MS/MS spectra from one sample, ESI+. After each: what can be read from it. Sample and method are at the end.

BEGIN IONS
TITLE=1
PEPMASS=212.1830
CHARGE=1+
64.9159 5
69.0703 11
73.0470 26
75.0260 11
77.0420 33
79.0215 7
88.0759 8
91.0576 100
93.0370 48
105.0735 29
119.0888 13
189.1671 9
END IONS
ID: No annotation. tR 857 s.

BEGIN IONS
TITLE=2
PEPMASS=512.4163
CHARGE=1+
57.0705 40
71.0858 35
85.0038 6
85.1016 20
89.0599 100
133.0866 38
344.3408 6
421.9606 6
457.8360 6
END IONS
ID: [M+NH4]+ of C26H54O8; a weak lead is Dodecylheptaglycol, CCCCCCCCCCCCOCCOCCOCCOCCOCCOCCOCCO or something close to it. Class: Organooxygen compounds. Estimated probability 0.51. tR 858 s.
Chance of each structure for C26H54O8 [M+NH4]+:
Dodecylheptaglycol, CCCCCCCCCCCCOCCOCCOCCOCCOCCOCCOCCO 51%
something else 49%
Peak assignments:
57.0705 C4H9+
71.0858 C5H11+
85.1016 C6H13+
89.0599 C4H9O2+
133.0866 C6H13O3+

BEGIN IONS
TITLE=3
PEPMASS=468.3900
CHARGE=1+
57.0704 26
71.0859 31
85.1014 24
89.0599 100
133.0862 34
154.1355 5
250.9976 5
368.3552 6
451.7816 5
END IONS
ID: [M+NH4]+ of C24H50O7; a weak lead is Hexaethylene glycol monododecyl ether, CCCCCCCCCCCCOCCOCCOCCOCCOCCOCCO or something close to it. Class: Organooxygen compounds. Estimated probability 0.59. tR 863 s.
Chance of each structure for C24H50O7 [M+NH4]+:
Hexaethylene glycol monododecyl ether, CCCCCCCCCCCCOCCOCCOCCOCCOCCOCCO 59%
something else 41%
Peak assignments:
57.0704 C4H9+
71.0859 C5H11+
85.1014 C6H13+

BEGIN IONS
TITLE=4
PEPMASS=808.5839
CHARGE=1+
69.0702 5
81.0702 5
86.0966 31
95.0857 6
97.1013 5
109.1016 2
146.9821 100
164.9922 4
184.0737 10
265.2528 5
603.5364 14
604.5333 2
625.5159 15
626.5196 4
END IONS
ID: Ion C44H84NNaO8P+, likely [M+Na]+ of C44H84NO8P; structure open. Class: Glycerophospholipids. Estimated probability 0.82. tR 864 s.
Peak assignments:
69.0702 C5H9+
81.0702 C6H9+
86.0966 C5H12N+
95.0857 C7H11+
97.1013 C7H13+
146.9821 C2H5NaO4P+
164.9922 C2H7NaO5P+
265.2528 C18H33O+
603.5364 C39H71O4+

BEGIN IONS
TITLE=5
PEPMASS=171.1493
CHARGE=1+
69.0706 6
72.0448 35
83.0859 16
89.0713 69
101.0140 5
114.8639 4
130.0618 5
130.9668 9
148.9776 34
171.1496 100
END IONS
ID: Ion C9H19N2O+, likely [M+H]+ of C9H18N2O; structure open. Estimated probability 0.87. tR 866 s.
Chance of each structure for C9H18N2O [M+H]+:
3-Cyclohexyl-1,1-dimethylurea, CN(C)C(=O)NC1CCCCC1 14%
something else 86%
Peak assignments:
69.0706 C5H9+
72.0448 C3H6NO+ loss of C6H13N
83.0859 C6H11+ loss of C3H8N2O
89.0713 C3H9N2O+ loss of C6H10
171.1496 C9H19N2O+ precursor

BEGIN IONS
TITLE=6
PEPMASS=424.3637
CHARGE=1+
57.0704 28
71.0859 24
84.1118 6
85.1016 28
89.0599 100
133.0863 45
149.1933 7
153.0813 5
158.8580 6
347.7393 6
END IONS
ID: [M+NH4]+ of C22H46O6; a weak lead is Laureth-5, CCCCCCCCCCCCOCCOCCOCCOCCOCCO or something close to it. Class: Organooxygen compounds. Estimated probability 0.66. tR 867 s.
Chance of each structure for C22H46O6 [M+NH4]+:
Laureth-5, CCCCCCCCCCCCOCCOCCOCCOCCOCCO 66%
CCCCCC(C)CCCCCOCCOCCOCCOCCOCCO 7%
CCCCCCCCC(C)CCOCCOCCOCCOCCOCCO 6%
CCCCCCC(C)CCCCOCCOCCOCCOCCOCCO 3%
something else 18%
Peak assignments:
57.0704 C4H9+
71.0859 C5H11+
85.1016 C6H13+

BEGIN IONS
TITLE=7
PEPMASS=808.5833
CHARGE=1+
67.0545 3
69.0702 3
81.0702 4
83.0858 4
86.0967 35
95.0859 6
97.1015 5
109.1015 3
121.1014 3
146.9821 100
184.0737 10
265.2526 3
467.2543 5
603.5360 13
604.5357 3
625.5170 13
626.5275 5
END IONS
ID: Ion C44H84NNaO8P+, likely [M+Na]+ of C44H84NO8P; structure open. Class: Glycerophospholipids. Estimated probability 0.82. tR 875 s.
Peak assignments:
83.0858 C6H11+
86.0967 C5H12N+
95.0859 C7H11+
97.1015 C7H13+
146.9821 C2H5NaO4P+
467.2543 C23H41NaO6P+

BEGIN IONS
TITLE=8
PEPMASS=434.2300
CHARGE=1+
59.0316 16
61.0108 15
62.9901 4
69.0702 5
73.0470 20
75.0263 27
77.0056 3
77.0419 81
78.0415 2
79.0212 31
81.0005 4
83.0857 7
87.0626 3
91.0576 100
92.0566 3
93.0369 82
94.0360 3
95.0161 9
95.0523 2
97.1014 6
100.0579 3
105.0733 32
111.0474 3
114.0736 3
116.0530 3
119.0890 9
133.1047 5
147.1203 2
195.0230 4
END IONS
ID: Candidate ion formulas, none certain: C23H36N3OS2+ (score 0.15, explains 81%). tR 876 s.

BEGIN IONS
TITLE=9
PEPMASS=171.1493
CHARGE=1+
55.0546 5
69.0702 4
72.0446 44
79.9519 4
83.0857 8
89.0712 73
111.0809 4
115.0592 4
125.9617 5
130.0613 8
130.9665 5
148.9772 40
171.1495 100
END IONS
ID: Likely 3-Cyclohexyl-1,1-dimethylurea, CN(C)C(=O)NC1CCCCC1 (C9H18N2O, [M+H]+). Estimated probability 0.73. tR 877 s.
Chance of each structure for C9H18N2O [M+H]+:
3-Cyclohexyl-1,1-dimethylurea, CN(C)C(=O)NC1CCCCC1 73%
something else 27%
Peak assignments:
55.0546 C4H7+
69.0702 C5H9+
72.0446 C3H6NO+ loss of C6H13N
83.0857 C6H11+ from *C1CCCCC1
89.0712 C3H9N2O+ loss of C6H10
111.0809 C7H11O+ loss of C2H8N2
171.1495 C9H19N2O+ precursor

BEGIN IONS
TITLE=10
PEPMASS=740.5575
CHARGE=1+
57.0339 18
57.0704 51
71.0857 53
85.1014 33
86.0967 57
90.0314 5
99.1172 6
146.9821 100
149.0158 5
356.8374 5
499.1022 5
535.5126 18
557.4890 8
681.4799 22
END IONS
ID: Ion formula probably C40H80NNaO7P+. The call may need more than this one scan. Estimated probability 0.66. tR 892 s.
Peak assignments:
57.0339 C3H5O+
57.0704 C4H9+
71.0857 C5H11+
85.1014 C6H13+
86.0967 C5H12N+
90.0314 C4H5NNa+
99.1172 C7H15+
146.9821 C2H5NaO4P+
535.5126 C38H65N+•

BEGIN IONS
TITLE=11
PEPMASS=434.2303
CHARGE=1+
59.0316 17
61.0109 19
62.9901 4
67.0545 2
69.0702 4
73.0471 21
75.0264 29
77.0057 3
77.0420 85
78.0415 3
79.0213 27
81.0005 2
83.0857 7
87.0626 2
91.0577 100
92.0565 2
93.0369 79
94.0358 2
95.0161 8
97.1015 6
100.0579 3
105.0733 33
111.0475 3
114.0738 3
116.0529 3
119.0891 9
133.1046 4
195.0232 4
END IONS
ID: Unassigned. tR 897 s.

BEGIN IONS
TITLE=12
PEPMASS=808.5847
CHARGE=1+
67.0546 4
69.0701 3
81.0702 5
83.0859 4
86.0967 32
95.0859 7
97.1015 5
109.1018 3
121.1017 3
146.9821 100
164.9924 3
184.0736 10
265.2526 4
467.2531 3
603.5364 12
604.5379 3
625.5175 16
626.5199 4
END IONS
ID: Ion C44H84NNaO8P+, likely [M+Na]+ of C44H84NO8P; structure open. Class: Glycerophospholipids. Estimated probability 0.82. tR 897 s.
Peak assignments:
67.0546 C5H7+
81.0702 C6H9+
86.0967 C5H12N+
95.0859 C7H11+
97.1015 C7H13+
146.9821 C2H5NaO4P+
603.5364 C39H71O4+

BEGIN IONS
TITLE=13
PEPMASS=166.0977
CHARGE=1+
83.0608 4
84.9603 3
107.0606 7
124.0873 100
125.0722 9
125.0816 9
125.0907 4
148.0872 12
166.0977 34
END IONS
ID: Ion C8H12N3O+, likely [M+H]+ of C8H11N3O; structure open. Estimated probability 0.89. tR 899 s.
Chance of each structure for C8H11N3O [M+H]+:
N-(2,5-dimethylpyrimidin-4-yl)acetamide, CC(=O)Nc1nc(C)ncc1C (in silico) 9%
CC(=O)Nc1cnc(C)nc1C (in silico) 4%
CC(=O)Nc1nc(C)cnc1C (in silico) 4%
something else 83%
Peak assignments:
83.0608 C4H7N2+ loss of C4H5NO
107.0606 C6H7N2+ loss of C2H5NO
124.0873 C6H10N3+ loss of C2H2O
125.0722 C6H9N2O+ loss of C2H3N
148.0872 C8H10N3+ loss of H2O
166.0977 C8H12N3O+ precursor

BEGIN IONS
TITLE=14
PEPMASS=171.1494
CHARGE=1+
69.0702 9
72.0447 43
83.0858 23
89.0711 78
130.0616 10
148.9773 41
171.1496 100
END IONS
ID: Ion C9H19N2O+, likely [M+H]+ of C9H18N2O; structure open. Estimated probability 0.88. tR 899 s.
Chance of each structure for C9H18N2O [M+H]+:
3-Cyclohexyl-1,1-dimethylurea, CN(C)C(=O)NC1CCCCC1 24%
something else 76%
Peak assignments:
69.0702 C5H9+
72.0447 C3H6NO+ loss of C6H13N
83.0858 C6H11+ loss of C3H8N2O
89.0711 C3H9N2O+ loss of C6H10
171.1496 C9H19N2O+ precursor

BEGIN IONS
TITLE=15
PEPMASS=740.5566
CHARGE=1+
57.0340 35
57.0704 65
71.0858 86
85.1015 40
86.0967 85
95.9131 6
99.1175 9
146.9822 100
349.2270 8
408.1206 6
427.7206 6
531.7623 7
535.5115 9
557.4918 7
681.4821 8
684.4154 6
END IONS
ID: Tentatively the lipid PC O-32:1 (C40H80NO7P, [M+Na]+). A better scan would help confirm this. Estimated probability 0.69. tR 903 s.
Peak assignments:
57.0340 C3H5O+
57.0704 C4H9+
71.0858 C5H11+
85.1015 C6H13+
86.0967 C5H12N+
99.1175 C7H15+
146.9822 C2H5NaO4P+
535.5115 C35H67O3+
681.4821 C37H71NaO7P+ loss of C3H9N

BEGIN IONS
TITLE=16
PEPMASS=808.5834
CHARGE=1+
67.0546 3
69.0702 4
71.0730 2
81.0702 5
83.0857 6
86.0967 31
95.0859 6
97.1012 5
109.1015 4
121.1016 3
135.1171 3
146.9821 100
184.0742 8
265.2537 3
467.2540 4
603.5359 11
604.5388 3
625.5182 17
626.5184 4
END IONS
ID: Ion C44H84NNaO8P+, likely [M+Na]+ of C44H84NO8P; structure open. Class: Glycerophospholipids. Estimated probability 0.82. tR 908 s.
Peak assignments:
69.0702 C5H9+
81.0702 C6H9+
83.0857 C6H11+
86.0967 C5H12N+
95.0859 C7H11+
97.1012 C7H13+
146.9821 C2H5NaO4P+
467.2540 C23H41NaO6P+

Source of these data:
Run type: pooled QC
Method: positive mode, data-dependent MS2, Q Exactive
Dataset: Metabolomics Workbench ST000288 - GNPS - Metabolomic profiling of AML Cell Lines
